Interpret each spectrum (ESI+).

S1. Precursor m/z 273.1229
strong (>30%): 255.113 [C15H15N2O2+ (H2O lost)] 273.123 [C15H17N2O3+ precursor]
medium (5-30%): 70.065 [C4H8N+] 72.081 [C4H10N+] 84.081 [C5H10N+ (C10H7NO3 lost)] 86.096 [C5H12N+ (C10H5NO3 lost)] 129.102 143.118 232.928
weak (<5%): 110.060 116.070 [C5H10NO2+ (C10H7NO lost)] 120.081 [C8H10N+ (C7H7NO3 lost)] 130.086 170.060 [C11H8NO+ (C4H9NO2 lost)] 175.119 232.094 250.938 256.116
Which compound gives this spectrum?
Ion formula probably C15H17N2O3+. This spectrum alone may not be enough to confirm it. Estimated probability 0.63. Retention time: 119 s.

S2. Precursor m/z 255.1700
strong (>30%): 84.081 [C5H10N+ (C8H13NO3 lost)] 192.102 [C11H14NO2+ (C2H9NO lost)] 210.113 [C11H16NO3+ (C2H7N lost)]
medium (5-30%): 130.086 [C6H12NO2+ (C7H11NO lost)] 168.102 [C9H14NO2+ (C4H9NO lost)] 211.116
weak (<5%): 72.081 86.097 100.076 [C5H10NO+ (C8H13NO2 lost)] 126.055 140.107 150.091 152.070 164.107 182.118 [C10H16NO2+ (C3H7NO lost)] 193.106 213.123 232.928
Which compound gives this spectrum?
Ion C13H23N2O3+, likely [M+H]+ of C13H22N2O3; structure open. Estimated probability 0.80. Retention time: 120 s.

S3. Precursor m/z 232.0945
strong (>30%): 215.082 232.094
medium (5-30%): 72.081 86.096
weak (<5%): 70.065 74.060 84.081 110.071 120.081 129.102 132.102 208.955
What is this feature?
Ion formula probably C11H15NNaO3+. Another ion of the same compound would help confirm this. Retention time: 121 s.

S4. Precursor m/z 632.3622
strong (>30%): 239.150 [C11H19N4O2+] 632.361 [C27H50N7O10+ precursor]
medium (5-30%): 70.065 [C4H8N+] 72.081 [C4H10N+] 84.081 [C5H10N+] 86.096 [C5H12N+] 97.029 [C5H5O2+] 113.071 [C5H9N2O+] 116.071 [C5H10NO2+] 185.104 [C7H13N4O2+] 211.156 [C10H19N4O+] 215.139 [C10H19N2O3+] 216.124 227.175 [C12H23N2O2+] 317.161 [C16H21N4O3+] 470.307 512.316 596.337
What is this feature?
Ion C27H50N7O10+, likely [M+H]+ of C27H49N7O10; structure open. Estimated probability 0.73. Retention time: 122 s.

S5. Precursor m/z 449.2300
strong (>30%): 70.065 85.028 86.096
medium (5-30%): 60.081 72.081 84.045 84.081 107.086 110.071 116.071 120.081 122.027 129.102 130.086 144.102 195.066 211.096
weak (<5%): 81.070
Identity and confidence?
Low-mass fragments fit 144.102 C7H14NO2+, 130.086 C6H12NO2+, 129.102 C6H13N2O+, 120.081 C8H10N+, 116.071 C5H10NO2+, 110.071 C5H8N3+, 107.086 C8H11+, 86.096 C5H12N+, 85.028 C4H5O2+, 84.081 C5H10N+, 84.045 C4H6NO+, 72.081 C4H10N+, 70.065 C4H8N+, 60.081 C3H10N+. Tentative formulas, best first: C20H37N2O7S+ 0.15. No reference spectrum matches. Retention time: 123 s.

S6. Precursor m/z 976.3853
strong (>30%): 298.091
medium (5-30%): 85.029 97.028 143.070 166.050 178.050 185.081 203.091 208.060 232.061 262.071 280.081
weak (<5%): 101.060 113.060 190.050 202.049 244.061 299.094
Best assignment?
Low-mass fragments fit 143.070 C7H11O3+, 97.028 C5H5O2+, 85.029 C4H5O2+. Formula: undetermined. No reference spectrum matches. Retention time: 123 s.

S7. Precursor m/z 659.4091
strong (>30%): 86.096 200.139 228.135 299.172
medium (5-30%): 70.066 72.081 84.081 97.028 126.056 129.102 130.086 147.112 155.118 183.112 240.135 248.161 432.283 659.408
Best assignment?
Low-mass fragments fit 155.118 C8H15N2O+, 147.112 C6H15N2O2+, 130.086 C6H12NO2+, 129.102 C6H13N2O+, 126.056 C6H8NO2+, 97.028 C5H5O2+, 86.096 C5H12N+, 84.081 C5H10N+, 72.081 C4H10N+, 70.066 C4H8N+. Formula: undetermined. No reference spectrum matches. Retention time: 125 s.

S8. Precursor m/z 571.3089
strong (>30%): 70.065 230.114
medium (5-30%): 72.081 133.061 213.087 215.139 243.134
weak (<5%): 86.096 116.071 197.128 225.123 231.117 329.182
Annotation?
Low-mass fragments fit 72.081 C4H10N+, 70.065 C4H8N+. Formula: undetermined. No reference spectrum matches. Retention time: 125 s.

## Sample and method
Sample origin: Homo sapiens
MS platform: Q Exactive
Preparation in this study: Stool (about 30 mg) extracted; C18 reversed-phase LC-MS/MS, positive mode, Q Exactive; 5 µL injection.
Sample metadata: material: feces; clinical group: inflammatory bowel disease; method: C18 reversed-phase, positive mode, Q Exactive
Project: SEED - Hyperbaric
Tags: stool
Repository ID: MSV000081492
